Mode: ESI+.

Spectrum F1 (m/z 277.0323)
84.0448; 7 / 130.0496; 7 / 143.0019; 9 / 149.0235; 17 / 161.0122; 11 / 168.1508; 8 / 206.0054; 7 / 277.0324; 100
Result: Ion formula probably C8H14KO8+. This ion alone may not settle the call. Eluted at 20 s.

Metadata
Organism: Homo sapiens
MS platform: Q Exactive
Sample metadata: material: human milk
Tags: Human milk, Breastmilk
